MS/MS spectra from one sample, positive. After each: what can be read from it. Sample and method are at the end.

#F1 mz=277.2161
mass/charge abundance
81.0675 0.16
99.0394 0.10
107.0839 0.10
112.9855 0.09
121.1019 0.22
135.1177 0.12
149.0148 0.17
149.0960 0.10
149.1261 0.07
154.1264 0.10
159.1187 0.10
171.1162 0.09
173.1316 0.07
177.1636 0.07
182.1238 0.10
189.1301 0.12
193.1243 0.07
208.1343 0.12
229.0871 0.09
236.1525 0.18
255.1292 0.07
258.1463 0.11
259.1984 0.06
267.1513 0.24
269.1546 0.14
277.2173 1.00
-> The ion is C18H29O2+. A better scan would help confirm this. Observed at 8.4 min.

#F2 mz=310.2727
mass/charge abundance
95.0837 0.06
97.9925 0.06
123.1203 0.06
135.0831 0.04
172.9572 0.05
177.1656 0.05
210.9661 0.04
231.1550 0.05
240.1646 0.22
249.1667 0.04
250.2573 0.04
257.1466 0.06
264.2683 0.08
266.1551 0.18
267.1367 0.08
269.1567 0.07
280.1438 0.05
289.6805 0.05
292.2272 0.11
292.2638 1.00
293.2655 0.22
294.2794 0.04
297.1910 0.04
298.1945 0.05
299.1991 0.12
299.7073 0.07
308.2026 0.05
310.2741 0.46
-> Best ion formula, uncertain: C19H36NO2+. Observed at 8.2 min.
Annotated peaks: 310.2741 C19H36NO2+ precursor; 292.2638 C19H34NO+; 264.2683 C18H34N+

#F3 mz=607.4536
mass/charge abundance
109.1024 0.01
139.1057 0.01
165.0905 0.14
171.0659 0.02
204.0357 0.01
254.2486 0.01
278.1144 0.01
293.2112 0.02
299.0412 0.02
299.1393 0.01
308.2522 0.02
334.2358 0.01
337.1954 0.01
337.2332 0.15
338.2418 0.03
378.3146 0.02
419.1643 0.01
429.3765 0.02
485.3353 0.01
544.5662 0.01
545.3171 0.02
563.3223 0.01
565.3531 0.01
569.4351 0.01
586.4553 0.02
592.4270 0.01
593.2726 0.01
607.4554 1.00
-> Best ion formula, uncertain: C34H64NaO7+. Observed at 8.5 min.
Annotated peaks: 607.4554 C34H64NaO7+ precursor; 569.4351 C31H62NaO7+; 337.2332 C18H34NaO4+; 171.0659 C8H11O4+; 165.0905 C10H13O2+; 109.1024 C8H13+

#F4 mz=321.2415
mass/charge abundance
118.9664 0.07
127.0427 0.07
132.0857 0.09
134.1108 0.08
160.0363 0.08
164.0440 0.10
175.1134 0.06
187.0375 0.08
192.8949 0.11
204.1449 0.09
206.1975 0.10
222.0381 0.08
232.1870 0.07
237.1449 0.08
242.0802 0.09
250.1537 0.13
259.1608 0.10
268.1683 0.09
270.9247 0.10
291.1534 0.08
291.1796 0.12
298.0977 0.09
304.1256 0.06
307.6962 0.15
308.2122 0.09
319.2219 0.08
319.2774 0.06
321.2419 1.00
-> The ion is C18H34NaO3+. This ion alone may not settle the call. Observed at 8.5 min.

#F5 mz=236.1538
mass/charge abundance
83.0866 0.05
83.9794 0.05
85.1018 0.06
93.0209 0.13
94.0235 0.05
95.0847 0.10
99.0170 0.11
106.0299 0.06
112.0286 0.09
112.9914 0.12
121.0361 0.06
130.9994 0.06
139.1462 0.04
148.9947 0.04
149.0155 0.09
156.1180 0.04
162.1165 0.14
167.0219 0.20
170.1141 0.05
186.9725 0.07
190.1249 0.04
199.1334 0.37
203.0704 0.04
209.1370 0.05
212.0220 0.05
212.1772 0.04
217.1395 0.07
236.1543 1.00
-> Small ions: 85.1018 C6H13+, 83.0866 C6H11+. Observed at 8.3 min.

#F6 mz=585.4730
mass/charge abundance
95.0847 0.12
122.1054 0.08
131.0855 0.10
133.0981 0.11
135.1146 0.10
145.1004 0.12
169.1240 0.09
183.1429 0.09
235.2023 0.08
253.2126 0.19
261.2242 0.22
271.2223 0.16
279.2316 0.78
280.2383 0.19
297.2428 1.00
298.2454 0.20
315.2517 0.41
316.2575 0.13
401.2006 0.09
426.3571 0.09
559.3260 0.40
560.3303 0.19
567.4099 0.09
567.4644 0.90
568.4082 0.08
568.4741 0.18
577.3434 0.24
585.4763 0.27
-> Best ion formula, uncertain: C34H65O7+. Observed at 8.5 min.
Annotated peaks: 585.4763 C34H65O7+ precursor; 567.4644 C34H63O6+; 315.2517 C18H35O4+; 297.2428 C18H33O3+; 279.2316 C18H31O2+; 145.1004 C11H13+; 131.0855 C10H11+; 95.0847 C7H11+

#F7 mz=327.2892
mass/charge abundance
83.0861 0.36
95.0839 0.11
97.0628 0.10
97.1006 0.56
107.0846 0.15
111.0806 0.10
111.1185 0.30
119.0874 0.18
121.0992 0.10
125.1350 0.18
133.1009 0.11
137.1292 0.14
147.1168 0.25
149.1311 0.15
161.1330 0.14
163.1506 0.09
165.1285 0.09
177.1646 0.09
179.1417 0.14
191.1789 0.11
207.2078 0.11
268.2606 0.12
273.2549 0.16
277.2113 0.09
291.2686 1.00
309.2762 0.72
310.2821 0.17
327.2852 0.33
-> The ion is C20H39O3+. A better scan would help confirm this. Observed at 8.4 min.
Annotated peaks: 291.2686 C20H35O+; 179.1417 C12H19O+; 177.1646 C13H21+; 165.1285 C11H17O+; 161.1330 C12H17+; 147.1168 C11H15+; 133.1009 C10H13+; 111.0806 C7H11O+; 107.0846 C8H11+; 97.1006 C7H13+; 83.0861 C6H11+

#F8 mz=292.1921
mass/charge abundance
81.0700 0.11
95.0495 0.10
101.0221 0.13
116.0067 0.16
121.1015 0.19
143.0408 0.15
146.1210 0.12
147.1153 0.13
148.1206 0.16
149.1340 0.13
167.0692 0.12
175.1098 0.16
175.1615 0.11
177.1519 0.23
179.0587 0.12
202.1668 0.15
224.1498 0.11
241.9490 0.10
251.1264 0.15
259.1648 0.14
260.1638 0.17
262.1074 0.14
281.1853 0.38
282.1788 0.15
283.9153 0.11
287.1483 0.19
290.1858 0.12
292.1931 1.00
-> Small ions: 121.1015 C9H13+, 81.0700 C6H9+. Observed at 8.1 min.

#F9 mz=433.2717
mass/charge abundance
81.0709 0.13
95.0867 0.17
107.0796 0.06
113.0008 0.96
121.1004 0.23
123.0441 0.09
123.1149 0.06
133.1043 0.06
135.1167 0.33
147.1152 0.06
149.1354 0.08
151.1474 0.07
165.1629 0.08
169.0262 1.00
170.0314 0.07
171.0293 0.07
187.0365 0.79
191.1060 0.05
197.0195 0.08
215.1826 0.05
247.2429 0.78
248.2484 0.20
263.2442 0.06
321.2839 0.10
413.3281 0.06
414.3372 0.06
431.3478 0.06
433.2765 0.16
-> Best ion formula, uncertain: C22H42O6P+. Observed at 8.3 min.
Annotated peaks: 433.2765 C22H42O6P+ precursor; 247.2429 C18H31+; 197.0195 C5H10O6P+; 191.1060 C12H15O2+; 187.0365 C4H12O6P+; 169.0262 C4H10O5P+; 165.1629 C12H21+; 151.1474 C11H19+; 135.1167 C10H15+; 123.0441 C7H7O2+; 121.1004 C9H13+; 113.0008 CH6O4P+; 95.0867 C7H11+; 81.0709 C6H9+
Possible structures for C22H41O6P [M+H]+ (probability): CCCCCC=CCC=CCCCCCCC=COCC(O)COP(=O)(O)OC (in silico), p=0.14; CCCCCCCCC=CCCCCCCCC(=O)OCC1COP(=O)(OC)O1, p=0.04; not listed, p=0.82

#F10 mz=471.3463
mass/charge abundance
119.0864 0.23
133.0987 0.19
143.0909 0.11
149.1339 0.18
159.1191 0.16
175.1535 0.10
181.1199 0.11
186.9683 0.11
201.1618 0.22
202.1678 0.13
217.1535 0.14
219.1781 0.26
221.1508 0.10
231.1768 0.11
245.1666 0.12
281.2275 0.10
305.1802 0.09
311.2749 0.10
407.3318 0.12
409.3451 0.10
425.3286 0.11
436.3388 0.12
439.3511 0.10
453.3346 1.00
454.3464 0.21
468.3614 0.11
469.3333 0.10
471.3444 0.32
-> The ion is C30H47O4+. Observed at 8.3 min.

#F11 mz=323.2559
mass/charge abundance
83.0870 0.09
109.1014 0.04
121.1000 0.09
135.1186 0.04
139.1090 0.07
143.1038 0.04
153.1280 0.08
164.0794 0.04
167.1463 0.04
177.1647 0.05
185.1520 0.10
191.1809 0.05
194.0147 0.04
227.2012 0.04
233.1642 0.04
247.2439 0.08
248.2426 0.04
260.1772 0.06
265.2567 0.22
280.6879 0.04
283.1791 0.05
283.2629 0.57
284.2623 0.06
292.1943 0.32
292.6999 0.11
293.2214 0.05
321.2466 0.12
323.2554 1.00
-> Best ion formula, uncertain: C18H36NaO3+. A better scan would help confirm this. Observed at 8.2 min.

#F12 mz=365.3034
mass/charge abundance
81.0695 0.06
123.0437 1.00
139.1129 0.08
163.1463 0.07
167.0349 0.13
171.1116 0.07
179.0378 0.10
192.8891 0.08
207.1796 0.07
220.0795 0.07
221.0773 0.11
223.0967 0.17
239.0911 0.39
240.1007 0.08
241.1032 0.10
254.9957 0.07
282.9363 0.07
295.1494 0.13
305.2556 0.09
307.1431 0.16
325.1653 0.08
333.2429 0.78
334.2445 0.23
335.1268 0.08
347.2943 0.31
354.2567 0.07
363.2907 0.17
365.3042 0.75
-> The ion is C23H41O3+. A better scan would help confirm this. Observed at 8.5 min.

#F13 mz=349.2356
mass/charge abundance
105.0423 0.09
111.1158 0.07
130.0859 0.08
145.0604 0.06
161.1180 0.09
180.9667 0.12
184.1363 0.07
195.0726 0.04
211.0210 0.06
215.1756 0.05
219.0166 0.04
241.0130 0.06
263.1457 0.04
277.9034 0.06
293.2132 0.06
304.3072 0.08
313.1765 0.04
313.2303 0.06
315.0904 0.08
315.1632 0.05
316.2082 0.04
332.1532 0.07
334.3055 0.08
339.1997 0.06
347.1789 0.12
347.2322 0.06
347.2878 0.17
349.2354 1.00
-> Best ion formula, uncertain: C19H34NaO4+. This ion alone may not settle the call. Observed at 8.4 min.

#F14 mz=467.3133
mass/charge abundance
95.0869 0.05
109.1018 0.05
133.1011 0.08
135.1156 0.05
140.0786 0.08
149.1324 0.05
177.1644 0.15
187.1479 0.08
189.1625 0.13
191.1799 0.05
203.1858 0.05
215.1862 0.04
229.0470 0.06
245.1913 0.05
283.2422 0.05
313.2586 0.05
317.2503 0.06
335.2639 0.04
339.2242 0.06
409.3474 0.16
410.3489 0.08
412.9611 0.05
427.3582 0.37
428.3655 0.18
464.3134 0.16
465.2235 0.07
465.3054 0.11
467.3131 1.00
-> Small ions: 149.1324 C11H17+, 133.1011 C10H13+, 109.1018 C8H13+. Observed at 8.2 min.

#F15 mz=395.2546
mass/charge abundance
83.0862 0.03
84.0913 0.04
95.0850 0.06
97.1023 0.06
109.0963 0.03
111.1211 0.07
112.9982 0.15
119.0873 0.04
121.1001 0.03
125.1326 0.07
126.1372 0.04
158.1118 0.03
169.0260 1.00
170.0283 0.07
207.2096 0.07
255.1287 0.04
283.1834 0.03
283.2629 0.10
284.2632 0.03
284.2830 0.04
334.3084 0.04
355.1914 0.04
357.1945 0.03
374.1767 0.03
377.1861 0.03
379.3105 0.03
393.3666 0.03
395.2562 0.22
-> Best ion formula, uncertain: C19H40O6P+. A better scan would help confirm this. Observed at 8.2 min.
Annotated peaks: 395.2562 C19H40O6P+ precursor; 283.2629 C18H35O2+; 207.2096 C15H27+; 169.0260 C4H10O5P+; 125.1326 C9H17+; 97.1023 C7H13+; 95.0850 C7H11+

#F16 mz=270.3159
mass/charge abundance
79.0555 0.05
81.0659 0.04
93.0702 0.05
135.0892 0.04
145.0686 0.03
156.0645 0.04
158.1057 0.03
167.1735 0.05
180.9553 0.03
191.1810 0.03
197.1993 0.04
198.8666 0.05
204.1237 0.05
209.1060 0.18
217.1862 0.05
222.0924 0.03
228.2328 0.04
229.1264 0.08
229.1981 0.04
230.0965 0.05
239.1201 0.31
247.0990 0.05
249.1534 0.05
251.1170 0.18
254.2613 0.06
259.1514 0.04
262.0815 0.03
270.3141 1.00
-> Best ion formula, uncertain: C18H40N+. Observed at 8.3 min.

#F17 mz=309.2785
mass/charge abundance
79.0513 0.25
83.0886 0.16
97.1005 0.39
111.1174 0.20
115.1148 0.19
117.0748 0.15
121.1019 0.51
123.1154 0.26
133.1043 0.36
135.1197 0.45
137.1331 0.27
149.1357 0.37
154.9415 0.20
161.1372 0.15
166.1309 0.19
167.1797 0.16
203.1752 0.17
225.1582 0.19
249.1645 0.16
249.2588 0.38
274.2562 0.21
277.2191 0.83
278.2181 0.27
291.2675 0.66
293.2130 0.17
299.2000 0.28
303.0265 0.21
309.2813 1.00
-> The ion is C20H37O2+. Observed at 8.4 min.

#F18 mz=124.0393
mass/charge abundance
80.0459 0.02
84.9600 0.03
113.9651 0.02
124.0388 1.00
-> Best ion formula, uncertain: C6H6NO2+. This spectrum alone may not be enough to confirm it. Observed at 8.2 min.

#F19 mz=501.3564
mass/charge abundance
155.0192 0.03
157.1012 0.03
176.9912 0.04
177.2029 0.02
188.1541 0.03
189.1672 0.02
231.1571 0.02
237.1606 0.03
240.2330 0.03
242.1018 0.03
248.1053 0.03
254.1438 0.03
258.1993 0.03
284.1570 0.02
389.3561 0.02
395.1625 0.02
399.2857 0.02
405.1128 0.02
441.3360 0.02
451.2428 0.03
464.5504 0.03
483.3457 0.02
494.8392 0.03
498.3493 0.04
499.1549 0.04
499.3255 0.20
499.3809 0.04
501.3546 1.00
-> Losses from the precursor: H2O to 483.3457, C2H4O2 to 441.3360. Small ions: 157.1012 C12H13+. Observed at 8.4 min.

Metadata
Organism: Mus musculus
MS platform: Bruker impact HD (Q-TOF)
Preparation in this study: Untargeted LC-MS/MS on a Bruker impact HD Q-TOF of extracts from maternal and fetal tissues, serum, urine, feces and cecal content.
Material: cecum
Time: embryonic day 17.5
Title: Maternal and fetal metabolites during MIA (mouse) Streptomycin/control E17.5
Repository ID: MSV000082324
